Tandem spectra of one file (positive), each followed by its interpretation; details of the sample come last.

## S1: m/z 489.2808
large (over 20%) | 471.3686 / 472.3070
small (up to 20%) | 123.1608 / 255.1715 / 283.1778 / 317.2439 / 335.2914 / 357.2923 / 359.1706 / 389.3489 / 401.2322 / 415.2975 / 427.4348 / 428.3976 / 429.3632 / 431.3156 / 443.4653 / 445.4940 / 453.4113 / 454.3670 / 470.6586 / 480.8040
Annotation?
Best ion formula, uncertain: C26H42NaO7+. A better scan would help confirm this. Eluted at 571 s.

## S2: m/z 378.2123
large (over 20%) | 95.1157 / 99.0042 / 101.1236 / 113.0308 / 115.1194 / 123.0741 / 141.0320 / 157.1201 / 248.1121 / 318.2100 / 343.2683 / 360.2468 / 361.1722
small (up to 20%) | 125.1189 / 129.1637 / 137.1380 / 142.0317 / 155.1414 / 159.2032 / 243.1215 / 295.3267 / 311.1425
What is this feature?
Best ion formula, uncertain: C17H32NO8+. A better scan would help confirm this. Eluted at 597 s.

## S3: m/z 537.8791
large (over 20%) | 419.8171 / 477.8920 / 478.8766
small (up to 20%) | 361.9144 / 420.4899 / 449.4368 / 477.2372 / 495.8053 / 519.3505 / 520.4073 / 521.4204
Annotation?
Reads as inorganic or metal-containing ion. Confidence 0.80. Eluted at 572 s.

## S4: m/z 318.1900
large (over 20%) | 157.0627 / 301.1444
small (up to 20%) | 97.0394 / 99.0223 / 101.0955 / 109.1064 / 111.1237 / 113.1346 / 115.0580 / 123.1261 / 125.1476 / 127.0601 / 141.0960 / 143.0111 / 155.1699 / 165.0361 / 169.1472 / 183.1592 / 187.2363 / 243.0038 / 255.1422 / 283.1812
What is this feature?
Ion formula C15H28NO6+; adduct and structure open. A better scan would help confirm this. Some main peaks are unassigned, so the spectrum may be mixed. Eluted at 564 s.

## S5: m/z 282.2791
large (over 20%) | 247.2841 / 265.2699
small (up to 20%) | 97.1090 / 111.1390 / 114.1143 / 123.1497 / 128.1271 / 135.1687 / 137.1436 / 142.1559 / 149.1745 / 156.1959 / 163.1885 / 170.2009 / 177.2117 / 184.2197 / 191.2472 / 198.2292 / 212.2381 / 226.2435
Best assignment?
Best ion formula, uncertain: C18H36NO+. A better scan would help confirm this. Some main peaks are unassigned, so the spectrum may be mixed. Eluted at 575 s.

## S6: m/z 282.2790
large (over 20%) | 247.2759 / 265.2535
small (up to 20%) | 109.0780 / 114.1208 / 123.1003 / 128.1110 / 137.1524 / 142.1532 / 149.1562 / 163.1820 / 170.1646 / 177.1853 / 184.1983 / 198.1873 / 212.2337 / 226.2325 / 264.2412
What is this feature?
Ion formula C18H36NO+; adduct and structure open. Class: Fatty Acyls. A better scan would help confirm this. Confidence 0.98. Eluted at 601 s.
Fragment ions: 265.2535 = C18H33O+ loss of NH3

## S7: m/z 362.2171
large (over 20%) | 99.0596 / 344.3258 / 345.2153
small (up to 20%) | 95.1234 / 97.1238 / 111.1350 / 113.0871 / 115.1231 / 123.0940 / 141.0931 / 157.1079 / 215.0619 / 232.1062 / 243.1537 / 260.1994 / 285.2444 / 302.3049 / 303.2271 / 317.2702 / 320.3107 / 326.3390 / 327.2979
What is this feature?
Ion formula C17H32NO7+; adduct and structure open. A better scan would help confirm this. Eluted at 579 s.

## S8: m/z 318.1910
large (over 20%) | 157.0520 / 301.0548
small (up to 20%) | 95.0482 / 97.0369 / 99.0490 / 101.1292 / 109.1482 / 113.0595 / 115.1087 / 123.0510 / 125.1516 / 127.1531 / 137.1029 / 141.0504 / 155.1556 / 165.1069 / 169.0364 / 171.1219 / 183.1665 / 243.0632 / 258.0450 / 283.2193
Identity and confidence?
Ion formula C15H28NO6+; adduct and structure open. A better scan would help confirm this. Some main peaks are unassigned, so the spectrum may be mixed. Eluted at 598 s.

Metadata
Acquired on: LTQ Velos ETD
Method: LC-MS/MS lipidomics, positive mode
Run type: pooled QC
Dataset: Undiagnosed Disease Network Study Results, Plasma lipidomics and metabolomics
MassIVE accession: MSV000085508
